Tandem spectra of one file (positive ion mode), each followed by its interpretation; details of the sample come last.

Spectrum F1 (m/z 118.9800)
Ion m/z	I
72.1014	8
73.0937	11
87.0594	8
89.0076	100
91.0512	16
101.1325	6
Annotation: Reads as inorganic or metal-containing ion. A better scan would help confirm this. Confidence 0.78. tR 8.7 min.

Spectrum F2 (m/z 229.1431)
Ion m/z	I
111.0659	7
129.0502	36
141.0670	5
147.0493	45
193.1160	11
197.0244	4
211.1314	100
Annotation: Likely formula C12H20O4 ([M+H]+, ion C12H21O4+). A better scan would help confirm this. Confidence 0.70. tR 8.7 min.
Peak formulas, by exact mass: 211.1314 C12H19O3+

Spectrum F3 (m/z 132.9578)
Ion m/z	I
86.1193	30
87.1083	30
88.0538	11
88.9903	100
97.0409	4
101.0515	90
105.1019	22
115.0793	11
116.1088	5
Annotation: Reads as inorganic or metal-containing ion. A better scan would help confirm this. Confidence 0.62. tR 9.0 min.

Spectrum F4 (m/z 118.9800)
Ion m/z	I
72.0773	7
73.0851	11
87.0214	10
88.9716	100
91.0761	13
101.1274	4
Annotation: Reads as inorganic or metal-containing ion. A better scan would help confirm this. Confidence 0.78. tR 8.7 min.

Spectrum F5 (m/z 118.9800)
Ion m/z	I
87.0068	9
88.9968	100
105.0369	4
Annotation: Reads as inorganic or metal-containing ion. A better scan would help confirm this. Confidence 0.78. tR 8.7 min.

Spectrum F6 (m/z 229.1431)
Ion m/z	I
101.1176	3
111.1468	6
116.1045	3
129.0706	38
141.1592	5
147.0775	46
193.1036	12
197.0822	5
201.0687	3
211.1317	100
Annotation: Likely formula C12H20O4 ([M+H]+, ion C12H21O4+). Confidence 0.72. tR 8.7 min.
Peak formulas, by exact mass: 129.0706 C10H9+; 211.1317 C12H19O3+

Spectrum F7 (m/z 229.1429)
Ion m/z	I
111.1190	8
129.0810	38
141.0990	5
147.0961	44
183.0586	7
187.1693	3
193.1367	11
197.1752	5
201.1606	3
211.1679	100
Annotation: The ion is C12H21O4+. A better scan would help confirm this. Much of the strong signal is not assigned to this ion. tR 9.0 min.

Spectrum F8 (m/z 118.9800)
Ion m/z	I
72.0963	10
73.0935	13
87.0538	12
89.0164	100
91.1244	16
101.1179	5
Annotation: Reads as inorganic or metal-containing ion. A better scan would help confirm this. Confidence 0.78. tR 8.7 min.

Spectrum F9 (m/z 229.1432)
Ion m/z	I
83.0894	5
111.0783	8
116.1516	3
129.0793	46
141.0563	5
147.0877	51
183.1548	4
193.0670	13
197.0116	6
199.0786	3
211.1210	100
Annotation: The ion is C12H21O4+. A better scan would help confirm this. Much of the strong signal is not assigned to this ion. tR 8.7 min.

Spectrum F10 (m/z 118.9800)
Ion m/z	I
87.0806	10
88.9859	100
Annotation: Reads as inorganic or metal-containing ion. A better scan would help confirm this. Confidence 0.78. tR 8.7 min.

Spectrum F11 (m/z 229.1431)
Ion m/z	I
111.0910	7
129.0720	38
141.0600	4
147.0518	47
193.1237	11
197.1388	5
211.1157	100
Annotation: The ion is C12H21O4+. A better scan would help confirm this. Much of the strong signal is not assigned to this ion. tR 8.7 min.

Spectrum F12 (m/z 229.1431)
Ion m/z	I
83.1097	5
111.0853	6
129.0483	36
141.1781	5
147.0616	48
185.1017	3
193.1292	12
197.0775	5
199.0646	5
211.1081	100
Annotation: The ion is C12H21O4+. A better scan would help confirm this. Much of the strong signal is not assigned to this ion. tR 8.7 min.

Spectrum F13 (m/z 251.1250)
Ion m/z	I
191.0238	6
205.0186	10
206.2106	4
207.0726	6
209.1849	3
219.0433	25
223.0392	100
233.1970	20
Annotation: Best ion formula, uncertain: C12H20NaO4+. Another ion of the same compound would help confirm this. Much of the strong signal is not assigned to this ion. tR 8.7 min.

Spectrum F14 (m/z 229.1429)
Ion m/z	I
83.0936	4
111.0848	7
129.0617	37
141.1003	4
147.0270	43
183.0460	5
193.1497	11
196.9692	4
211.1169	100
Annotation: Best ion formula, uncertain: C12H21O4+. A better scan would help confirm this. Much of the strong signal is not assigned to this ion. tR 9.0 min.

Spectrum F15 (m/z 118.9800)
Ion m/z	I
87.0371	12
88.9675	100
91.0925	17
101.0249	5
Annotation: Reads as inorganic or metal-containing ion. A better scan would help confirm this. Confidence 0.78. tR 8.6 min.

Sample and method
Species: Homo sapiens
Acquired on: LTQ Orbitrap Velos (Thermo Scientific)
Material: maternal plasma
Project: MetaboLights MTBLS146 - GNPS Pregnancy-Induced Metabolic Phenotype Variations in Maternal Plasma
